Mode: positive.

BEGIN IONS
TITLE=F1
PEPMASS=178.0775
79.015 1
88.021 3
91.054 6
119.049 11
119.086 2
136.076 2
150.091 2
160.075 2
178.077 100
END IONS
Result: No formula scored well. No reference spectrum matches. Retention time: 7.7 min.

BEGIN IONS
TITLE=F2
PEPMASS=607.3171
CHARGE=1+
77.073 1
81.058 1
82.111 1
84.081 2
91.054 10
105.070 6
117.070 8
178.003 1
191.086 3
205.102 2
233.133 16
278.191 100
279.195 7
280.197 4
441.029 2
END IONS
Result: By mass alone: 117.070 C9H9+, 105.070 C8H9+, 91.054 C7H7+. Tentative formulas, best first: C38H43N2O5+ (80% of fragment height). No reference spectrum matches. Retention time: 7.7 min.

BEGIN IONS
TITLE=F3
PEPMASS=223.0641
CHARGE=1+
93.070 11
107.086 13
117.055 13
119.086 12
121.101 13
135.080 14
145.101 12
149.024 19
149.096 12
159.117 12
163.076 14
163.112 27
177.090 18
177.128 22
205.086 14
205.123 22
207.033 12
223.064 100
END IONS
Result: Reads as calcium adduct ion (CaC10H15O3+). Estimated probability 0.53. Retention time: 8.1 min.

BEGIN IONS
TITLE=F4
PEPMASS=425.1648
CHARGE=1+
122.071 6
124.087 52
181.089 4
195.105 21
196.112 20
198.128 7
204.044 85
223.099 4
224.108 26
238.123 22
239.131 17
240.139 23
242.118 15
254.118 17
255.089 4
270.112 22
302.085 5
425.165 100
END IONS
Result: Tentative formulas, best first: C22H25N4O3S+ (100% of fragment height). If right, neutral C22H24N4O3S, [M+H]+. Under C22H25N4O3S+: main product ions: 302.085 C16H16NO3S+, 270.112 C16H16NO3+, 254.118 C16H16NO2+, 242.118 C15H16NO2+, 224.108 C15H14NO+, 198.128 C14H16N+, 181.089 C7H17O3S+, 124.087 C6H10N3+, 122.071 C6H8N3+. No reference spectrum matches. Retention time: 8.5 min.

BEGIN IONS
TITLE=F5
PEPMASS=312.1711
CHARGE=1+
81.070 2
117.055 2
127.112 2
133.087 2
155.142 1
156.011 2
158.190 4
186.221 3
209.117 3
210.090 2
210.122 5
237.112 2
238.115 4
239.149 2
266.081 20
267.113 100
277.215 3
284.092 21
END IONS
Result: Losses from the precursor: C2H7N to 267.113. Tentative formulas, best first: C18H22N3O2+ (34% of fragment height). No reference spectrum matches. Retention time: 9.2 min.

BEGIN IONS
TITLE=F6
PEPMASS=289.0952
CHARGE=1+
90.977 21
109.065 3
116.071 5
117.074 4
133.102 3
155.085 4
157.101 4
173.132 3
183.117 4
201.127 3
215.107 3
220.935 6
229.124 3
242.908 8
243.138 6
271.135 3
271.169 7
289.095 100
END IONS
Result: By mass alone: 155.085 C12H11+, 116.071 C5H10NO2+, 109.065 C7H9O+. No formula scored well. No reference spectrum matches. Retention time: 9.2 min.

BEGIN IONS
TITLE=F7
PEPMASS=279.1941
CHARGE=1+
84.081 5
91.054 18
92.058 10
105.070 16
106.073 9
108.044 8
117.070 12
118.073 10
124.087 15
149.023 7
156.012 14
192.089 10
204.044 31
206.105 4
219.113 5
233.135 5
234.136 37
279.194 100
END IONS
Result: Ion formula probably C20H24N+. What was isolated is the M+1 isotope of that ion. Retention time: 9.3 min.

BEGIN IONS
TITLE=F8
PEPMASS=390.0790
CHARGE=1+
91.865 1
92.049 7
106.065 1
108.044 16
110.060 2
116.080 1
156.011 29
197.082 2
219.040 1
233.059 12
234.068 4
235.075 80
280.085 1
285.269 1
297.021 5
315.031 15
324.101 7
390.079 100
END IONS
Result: Ion formula probably C17H17ClN5O2S+. Estimated probability 0.62. Retention time: 9.5 min.
Annotated peaks: m/z 92.049 C6H6N+; m/z 108.044 C6H6NO+; m/z 234.068 C13H13ClNO+ loss of C4H4N4OS; m/z 297.021 C11H10ClN4O2S+ loss of C6H7N; m/z 324.101 C17H15ClN5+ loss of H2O2S; m/z 390.079 C17H17ClN5O2S+ precursor

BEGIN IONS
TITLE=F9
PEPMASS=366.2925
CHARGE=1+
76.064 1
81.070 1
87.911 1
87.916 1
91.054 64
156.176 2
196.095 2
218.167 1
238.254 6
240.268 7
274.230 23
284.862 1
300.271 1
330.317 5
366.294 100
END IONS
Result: C23H41ClN+; most likely C23H41ClN as [M]+. No structure assigned. Estimated probability 0.87. Retention time: 9.5 min.
Annotated peaks: m/z 91.054 C7H7+; m/z 238.254 C16H32N+ loss of C7H9Cl; m/z 240.268 C16H34N+ loss of C7H7Cl; m/z 274.230 C16H33ClN+ loss of C7H8; m/z 330.317 C23H40N+ loss of HCl; m/z 366.294 C23H41ClN+ precursor
Candidates for C23H41ClN [M]+, with the chance of each: CCCCCCCCCCCCCC(Cl)[N+](C)(C)Cc1ccccc1 (in silico) 0.11; CCCCCCCCCCCCC(Cl)C[N+](C)(C)Cc1ccccc1 (in silico) 0.04; none of these 0.85

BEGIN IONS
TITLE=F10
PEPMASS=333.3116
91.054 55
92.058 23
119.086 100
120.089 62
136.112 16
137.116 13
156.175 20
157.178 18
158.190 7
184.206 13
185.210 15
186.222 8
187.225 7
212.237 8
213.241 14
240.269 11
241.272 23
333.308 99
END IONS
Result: By mass alone: 158.190 C10H24N+, 156.175 C10H22N+, 119.086 C9H11+, 91.054 C7H7+. Commonly read as 91.054 (benzyl or tropylium), though other structures fit. Tentative formulas, best first: C18H41N2O3+ (65% of fragment height). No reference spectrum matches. Retention time: 9.5 min.

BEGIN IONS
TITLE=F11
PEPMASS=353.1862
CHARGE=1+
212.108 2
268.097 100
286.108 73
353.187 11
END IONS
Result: [M+H]+ of C21H24N2O3, probably O=C(c1cc2cc3c4c(c2oc1=O)CCCN4CCC3)N1CCCCC1. Estimated probability 0.74. Retention time: 9.5 min.
Annotated peaks: m/z 268.097 C16H14NO3+ loss of C5H11N; m/z 353.187 C21H25N2O3+ precursor
Candidates for C21H24N2O3 [M+H]+, with the chance of each: O=C(c1cc2cc3c4c(c2oc1=O)CCCN4CCC3)N1CCCCC1 0.74; none of these 0.26

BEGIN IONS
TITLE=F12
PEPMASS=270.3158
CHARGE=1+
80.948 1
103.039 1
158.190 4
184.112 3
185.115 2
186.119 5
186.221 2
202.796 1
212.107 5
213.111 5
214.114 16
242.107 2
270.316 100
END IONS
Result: The ion is C18H40N+. A better scan would help confirm this. Retention time: 9.5 min.

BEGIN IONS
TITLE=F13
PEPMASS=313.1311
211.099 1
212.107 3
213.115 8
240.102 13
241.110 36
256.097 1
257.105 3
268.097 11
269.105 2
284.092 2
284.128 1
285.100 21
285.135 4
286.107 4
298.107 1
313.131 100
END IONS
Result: Losses from the precursor: CO to 285.135, C2H4 to 285.100. Tentative formulas, best first: C14H22N2O4P+ (94% of fragment height). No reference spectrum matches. Retention time: 9.5 min.

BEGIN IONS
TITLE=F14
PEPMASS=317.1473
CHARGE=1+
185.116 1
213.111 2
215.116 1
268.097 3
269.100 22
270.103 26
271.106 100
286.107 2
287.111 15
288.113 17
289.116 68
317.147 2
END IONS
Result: Losses from the precursor: C2H4 to 289.116, C2H6O to 271.106. No formula scored well. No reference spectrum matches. Retention time: 9.5 min.

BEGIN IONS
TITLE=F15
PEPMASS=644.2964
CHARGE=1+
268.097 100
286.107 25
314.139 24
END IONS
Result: [2M+NH4]+ of C18H19NO4, probably Coumarin 314, CCOC(=O)c1cc2cc3c4c(c2oc1=O)CCCN4CCC3. Another ion of the same compound would help confirm this. Estimated probability 0.74. Retention time: 9.6 min.
Annotated peaks: m/z 268.097 C16H14NO3+; m/z 286.107 C16H16NO4+; m/z 314.139 C18H20NO4+

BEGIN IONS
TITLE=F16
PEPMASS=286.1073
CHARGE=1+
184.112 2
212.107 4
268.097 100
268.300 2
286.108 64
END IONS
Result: [M+H]+ of C16H15NO4, probably Coumarin 343, O=C(O)c1cc2cc3c4c(c2oc1=O)CCCN4CCC3. Estimated probability 0.81. Retention time: 9.7 min.
Annotated peaks: m/z 268.097 C16H14NO3+ loss of H2O; m/z 286.108 C16H16NO4+ precursor
Candidates for C16H15NO4 [M+H]+, with the chance of each: Coumarin 343, O=C(O)c1cc2cc3c4c(c2oc1=O)CCCN4CCC3 0.81; none of these 0.19

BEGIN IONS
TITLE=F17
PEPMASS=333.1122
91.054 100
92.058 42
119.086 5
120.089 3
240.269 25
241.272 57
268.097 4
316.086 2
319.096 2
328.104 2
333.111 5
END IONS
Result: By mass alone: 119.086 C9H11+, 91.054 C7H7+. Commonly read as 91.054 (benzyl or tropylium), though other structures fit. No formula scored well. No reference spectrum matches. Retention time: 9.7 min.

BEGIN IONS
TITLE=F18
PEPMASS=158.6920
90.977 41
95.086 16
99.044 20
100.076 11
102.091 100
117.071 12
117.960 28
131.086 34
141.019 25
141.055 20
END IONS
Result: No formula scored well. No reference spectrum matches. Retention time: 9.7 min.

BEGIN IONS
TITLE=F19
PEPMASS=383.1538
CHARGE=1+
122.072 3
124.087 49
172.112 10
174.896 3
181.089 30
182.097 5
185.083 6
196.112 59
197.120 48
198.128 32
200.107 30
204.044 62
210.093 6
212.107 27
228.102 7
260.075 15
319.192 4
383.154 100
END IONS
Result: C20H23N4O2S+; most likely C20H22N4O2S as [M+H]+. No structure assigned. Estimated probability 0.76. Retention time: 9.7 min.
Annotated peaks: m/z 122.072 C6H8N3+; m/z 124.087 C6H10N3+; m/z 172.112 C12H14N+; m/z 197.120 C14H15N+•; m/z 198.128 C14H16N+ loss of C6H7N3O2S; m/z 200.107 C13H14NO+ loss of C7H9N3OS; m/z 212.107 C14H14NO+ loss of C6H9N3OS; m/z 228.102 C14H14NO2+ loss of C6H9N3S; m/z 260.075 C14H14NO2S+ loss of C6H9N3; m/z 319.192 C20H23N4+ loss of O2S; m/z 383.154 C20H23N4O2S+ precursor

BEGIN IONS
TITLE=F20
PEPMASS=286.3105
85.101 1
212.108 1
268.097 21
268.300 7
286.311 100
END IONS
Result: C18H40NO+; most likely C18H39NO as [M+H]+. No structure assigned. Retention time: 9.7 min.

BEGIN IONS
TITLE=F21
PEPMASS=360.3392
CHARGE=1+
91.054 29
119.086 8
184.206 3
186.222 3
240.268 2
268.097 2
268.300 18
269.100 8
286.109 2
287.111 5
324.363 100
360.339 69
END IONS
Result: Ion formula probably C22H47ClN+. Estimated probability 0.57. Retention time: 9.7 min.
Annotated peaks: m/z 268.300 C18H38N+ loss of C4H9Cl; m/z 324.363 C22H46N+ loss of HCl; m/z 360.339 C22H47ClN+ precursor

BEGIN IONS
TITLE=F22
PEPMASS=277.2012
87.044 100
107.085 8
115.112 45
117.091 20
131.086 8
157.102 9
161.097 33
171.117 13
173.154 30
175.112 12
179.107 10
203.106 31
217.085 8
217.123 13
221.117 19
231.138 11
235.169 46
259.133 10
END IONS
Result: C14H29O5+; most likely C14H28O5 as [M+H]+. No structure assigned. Estimated probability 0.83. Retention time: 9.8 min.
Annotated peaks: m/z 87.044 C4H7O2+ loss of C10H22O3; m/z 107.085 C8H11+ loss of C6H18O5; m/z 115.112 C7H15O+ loss of C7H14O4; m/z 117.091 C6H13O2+ loss of C8H16O3; m/z 131.086 C10H11+ loss of C4H18O5; m/z 161.097 C11H13O+ loss of C3H16O4; m/z 173.154 C10H21O2+ loss of C4H8O3; m/z 175.112 C12H15O+ loss of C2H14O4; m/z 179.107 C11H15O2+ loss of C3H14O3

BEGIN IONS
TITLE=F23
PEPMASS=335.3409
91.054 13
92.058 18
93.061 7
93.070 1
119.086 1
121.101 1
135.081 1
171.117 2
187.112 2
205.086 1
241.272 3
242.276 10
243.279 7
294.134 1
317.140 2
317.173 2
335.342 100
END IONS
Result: By mass alone: 135.081 C9H11O+, 121.101 C9H13+, 93.070 C7H9+, 91.054 C7H7+. Commonly read as 91.054 (benzyl or tropylium), though other structures fit. No formula scored well. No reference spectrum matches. Retention time: 9.9 min.

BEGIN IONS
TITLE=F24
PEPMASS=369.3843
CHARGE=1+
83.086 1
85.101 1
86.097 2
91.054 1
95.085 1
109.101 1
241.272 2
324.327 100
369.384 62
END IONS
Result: Likely Stearamidopropyl dimethylamine, CCCCCCCCCCCCCCCCCC(=O)NCCCN(C)C or a close isomer (C23H48N2O, [M+H]+). Estimated probability 0.81. Retention time: 10.1 min.
Annotated peaks: m/z 324.327 C21H42NO+ loss of C2H7N; m/z 369.384 C23H49N2O+ precursor
Candidates for C23H48N2O [M+H]+, with the chance of each: Stearamidopropyl dimethylamine, CCCCCCCCCCCCCCCCCC(=O)NCCCN(C)C 0.81; none of these 0.19

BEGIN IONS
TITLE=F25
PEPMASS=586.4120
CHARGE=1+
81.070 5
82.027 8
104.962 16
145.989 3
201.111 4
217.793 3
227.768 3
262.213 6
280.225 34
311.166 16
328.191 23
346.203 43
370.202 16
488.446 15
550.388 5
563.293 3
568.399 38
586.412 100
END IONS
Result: Ion formula probably C30H61NNaO6S+. Likely class: Fatty Acyls. Estimated probability 0.72. Retention time: 10.2 min.
Annotated peaks: m/z 81.070 C6H9+; m/z 82.027 C2H5NNaO+; m/z 104.962 H2NaO3S+; m/z 145.989 C2H5NNaO3S+; m/z 201.111 C10H17O4+; m/z 280.225 C15H31NNaO2+; m/z 311.166 C15H28NaO3S+; m/z 328.191 C15H31NNaO3S+; m/z 346.203 C15H33NNaO4S+; m/z 370.202 C17H33NNaO4S+; m/z 488.446 C30H59NNaO2+ loss of H2O4S; m/z 586.412 C30H61NNaO6S+ precursor
Candidates for C30H61NO6S [M+Na]+, with the chance of each: CCCCCCCCCCCCCC(O)C(=O)NC(CS(=O)(=O)O)C(O)CCCCCCCCCCCC 0.18; none of these 0.82

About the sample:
Instrument: Q Exactive
Study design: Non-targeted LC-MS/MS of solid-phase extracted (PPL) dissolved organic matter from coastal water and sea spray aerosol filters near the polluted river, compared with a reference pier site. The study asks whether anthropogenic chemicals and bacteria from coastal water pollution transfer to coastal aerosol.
Run type: blank
Project: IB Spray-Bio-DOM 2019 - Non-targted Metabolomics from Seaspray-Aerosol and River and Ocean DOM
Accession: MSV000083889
